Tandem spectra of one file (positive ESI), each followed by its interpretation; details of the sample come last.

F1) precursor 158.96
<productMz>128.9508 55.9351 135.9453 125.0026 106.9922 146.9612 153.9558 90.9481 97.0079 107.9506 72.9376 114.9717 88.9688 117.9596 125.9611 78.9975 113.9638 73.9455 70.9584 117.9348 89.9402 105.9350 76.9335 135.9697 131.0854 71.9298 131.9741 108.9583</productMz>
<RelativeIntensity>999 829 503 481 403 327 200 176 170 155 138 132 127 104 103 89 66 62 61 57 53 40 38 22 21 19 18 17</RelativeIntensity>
Reads as inorganic or metal-containing ion. Observed at 2.4 min.

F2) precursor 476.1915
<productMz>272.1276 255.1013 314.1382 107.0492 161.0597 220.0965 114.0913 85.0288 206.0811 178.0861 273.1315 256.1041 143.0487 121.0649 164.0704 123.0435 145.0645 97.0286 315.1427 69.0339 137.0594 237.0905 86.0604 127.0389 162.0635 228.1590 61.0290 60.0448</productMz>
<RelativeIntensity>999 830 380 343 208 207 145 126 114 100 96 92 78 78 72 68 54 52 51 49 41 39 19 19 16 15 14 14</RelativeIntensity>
By mass alone: 121.0649 C8H9O+, 114.0913 C6H12NO+, 107.0492 C7H7O+, 97.0286 C5H5O2+, 85.0288 C4H5O2+. Observed at 2.5 min.

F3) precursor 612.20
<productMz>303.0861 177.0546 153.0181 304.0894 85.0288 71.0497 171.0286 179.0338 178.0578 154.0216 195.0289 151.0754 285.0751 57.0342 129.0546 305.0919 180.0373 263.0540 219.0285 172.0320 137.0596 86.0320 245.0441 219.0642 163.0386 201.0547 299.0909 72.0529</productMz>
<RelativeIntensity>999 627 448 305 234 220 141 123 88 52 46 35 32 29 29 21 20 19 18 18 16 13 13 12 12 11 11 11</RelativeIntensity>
[M+H]+ of C28H34O15: Neohesperidin, COc1ccc(C2CC(=O)c3c(O)cc(OC4OC(CO)C(O)C(O)C4OC4OC(C)C(O)C(O)C4O)cc3O2)cc1O, or an isomer much like it. The selected precursor is its M+1 isotope peak. Observed at 2.5 min.

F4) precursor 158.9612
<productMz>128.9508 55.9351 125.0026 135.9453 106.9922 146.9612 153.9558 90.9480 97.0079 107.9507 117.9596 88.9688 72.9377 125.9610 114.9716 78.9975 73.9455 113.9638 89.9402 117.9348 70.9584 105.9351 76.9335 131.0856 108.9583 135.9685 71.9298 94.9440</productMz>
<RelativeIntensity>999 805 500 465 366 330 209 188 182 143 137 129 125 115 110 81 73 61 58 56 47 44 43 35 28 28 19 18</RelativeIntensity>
Reads as inorganic or metal-containing ion. Observed at 2.6 min.

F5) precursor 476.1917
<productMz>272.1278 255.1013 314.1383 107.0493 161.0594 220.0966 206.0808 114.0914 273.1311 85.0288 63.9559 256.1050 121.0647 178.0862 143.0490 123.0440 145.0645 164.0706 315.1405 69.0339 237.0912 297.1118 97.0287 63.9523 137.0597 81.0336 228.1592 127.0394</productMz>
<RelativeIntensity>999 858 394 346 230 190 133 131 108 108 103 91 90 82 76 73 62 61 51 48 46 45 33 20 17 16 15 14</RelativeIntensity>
By mass alone: 143.0490 C10H7O+, 123.0440 C7H7O2+, 121.0647 C8H9O+, 114.0914 C6H12NO+, 107.0493 C7H7O+, 85.0288 C4H5O2+. Observed at 2.6 min.

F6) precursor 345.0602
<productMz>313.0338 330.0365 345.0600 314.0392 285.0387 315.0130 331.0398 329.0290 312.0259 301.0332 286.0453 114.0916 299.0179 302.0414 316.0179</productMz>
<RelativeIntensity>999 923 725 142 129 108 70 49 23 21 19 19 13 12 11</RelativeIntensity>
Unknown. Observed at 2.6 min.

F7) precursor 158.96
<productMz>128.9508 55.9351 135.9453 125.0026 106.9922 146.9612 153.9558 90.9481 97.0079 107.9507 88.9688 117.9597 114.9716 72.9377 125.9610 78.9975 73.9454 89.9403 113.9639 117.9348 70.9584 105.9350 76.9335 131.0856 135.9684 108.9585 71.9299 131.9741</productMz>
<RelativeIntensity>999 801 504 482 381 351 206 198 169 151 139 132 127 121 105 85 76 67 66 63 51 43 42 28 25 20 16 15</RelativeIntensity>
Reads as inorganic or metal-containing ion. Observed at 2.6 min.

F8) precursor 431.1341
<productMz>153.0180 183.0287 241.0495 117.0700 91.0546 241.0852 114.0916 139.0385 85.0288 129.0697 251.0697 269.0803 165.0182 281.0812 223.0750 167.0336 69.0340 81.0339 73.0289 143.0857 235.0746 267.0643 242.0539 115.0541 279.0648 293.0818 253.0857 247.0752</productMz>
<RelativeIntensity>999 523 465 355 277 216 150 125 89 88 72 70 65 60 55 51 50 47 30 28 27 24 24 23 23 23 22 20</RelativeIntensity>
By mass alone: 129.0697 C10H9+, 117.0700 C9H9+, 114.0916 C6H12NO+, 91.0546 C7H7+, 85.0288 C4H5O2+. Often a marker: 91.0546 (benzyl or tropylium); isomers are possible. Observed at 2.6 min.

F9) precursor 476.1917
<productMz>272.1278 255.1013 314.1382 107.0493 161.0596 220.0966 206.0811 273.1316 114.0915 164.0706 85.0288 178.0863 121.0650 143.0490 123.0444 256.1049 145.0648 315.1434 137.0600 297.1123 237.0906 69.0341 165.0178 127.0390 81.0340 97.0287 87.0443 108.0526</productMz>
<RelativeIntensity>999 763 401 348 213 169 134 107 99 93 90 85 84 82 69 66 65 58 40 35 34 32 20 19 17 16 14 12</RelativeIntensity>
By mass alone: 123.0444 C7H7O2+, 121.0650 C8H9O+, 114.0915 C6H12NO+, 107.0493 C7H7O+, 85.0288 C4H5O2+. Observed at 2.6 min.

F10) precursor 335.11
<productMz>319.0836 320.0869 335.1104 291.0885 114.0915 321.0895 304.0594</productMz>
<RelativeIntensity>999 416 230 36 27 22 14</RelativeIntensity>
Ion formula probably C20H16NO4+. The selected precursor is its M+1 isotope peak. Observed at 2.7 min.

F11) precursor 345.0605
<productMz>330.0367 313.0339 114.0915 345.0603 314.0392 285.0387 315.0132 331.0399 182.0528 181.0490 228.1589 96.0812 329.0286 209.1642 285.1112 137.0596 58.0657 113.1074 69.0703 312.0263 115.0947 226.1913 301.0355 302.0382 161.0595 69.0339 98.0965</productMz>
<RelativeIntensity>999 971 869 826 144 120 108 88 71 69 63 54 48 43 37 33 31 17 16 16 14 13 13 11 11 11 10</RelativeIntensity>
By mass alone: 114.0915 C6H12NO+, 96.0812 C6H10N+. Observed at 2.7 min.

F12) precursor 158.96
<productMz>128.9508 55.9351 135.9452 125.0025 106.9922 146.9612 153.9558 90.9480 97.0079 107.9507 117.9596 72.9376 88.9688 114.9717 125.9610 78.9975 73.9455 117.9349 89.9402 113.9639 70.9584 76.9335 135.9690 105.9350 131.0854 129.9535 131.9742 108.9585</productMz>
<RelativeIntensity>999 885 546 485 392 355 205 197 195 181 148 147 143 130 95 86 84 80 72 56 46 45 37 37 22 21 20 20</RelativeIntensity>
Reads as inorganic or metal-containing ion. Observed at 2.7 min.

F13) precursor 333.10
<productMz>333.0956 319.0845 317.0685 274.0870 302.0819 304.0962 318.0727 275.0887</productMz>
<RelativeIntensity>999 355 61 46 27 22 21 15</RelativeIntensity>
Unassigned. Observed at 2.7 min.

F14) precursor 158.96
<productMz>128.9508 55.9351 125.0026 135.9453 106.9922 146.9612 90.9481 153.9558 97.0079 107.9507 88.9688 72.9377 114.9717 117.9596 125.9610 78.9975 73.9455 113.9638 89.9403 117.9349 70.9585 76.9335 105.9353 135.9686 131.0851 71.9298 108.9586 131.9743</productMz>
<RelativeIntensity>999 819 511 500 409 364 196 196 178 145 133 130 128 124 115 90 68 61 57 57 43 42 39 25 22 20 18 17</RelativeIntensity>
Reads as inorganic or metal-containing ion. Observed at 2.7 min.

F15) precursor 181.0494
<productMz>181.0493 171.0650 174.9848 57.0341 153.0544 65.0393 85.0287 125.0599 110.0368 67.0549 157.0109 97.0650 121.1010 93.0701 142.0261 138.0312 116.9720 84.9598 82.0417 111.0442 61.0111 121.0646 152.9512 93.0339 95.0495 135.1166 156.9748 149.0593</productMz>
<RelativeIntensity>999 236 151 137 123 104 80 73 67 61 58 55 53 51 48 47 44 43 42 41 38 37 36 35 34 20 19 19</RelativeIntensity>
By mass alone: 125.0599 C7H9O2+, 121.0646 C8H9O+, 111.0442 C6H7O2+, 95.0495 C6H7O+, 93.0701 C7H9+, 93.0339 C6H5O+, 85.0287 C4H5O2+, 67.0549 C5H7+, 65.0393 C5H5+, 57.0341 C3H5O+. Observed at 2.7 min.

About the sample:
Species: Euphorbiaceae
MS platform: Q-Exactive Plus
Preparation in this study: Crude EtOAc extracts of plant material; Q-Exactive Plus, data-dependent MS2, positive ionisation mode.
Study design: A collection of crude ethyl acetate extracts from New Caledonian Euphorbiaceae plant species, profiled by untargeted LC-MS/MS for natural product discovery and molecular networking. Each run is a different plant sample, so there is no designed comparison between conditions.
Method: Q-Exactive Plus, ddMS2, positive mode
Extract: ethyl acetate
Material: plant crude extract
Setting: New Caledonia
Project: New Caledonian Euphorbiaceae part1
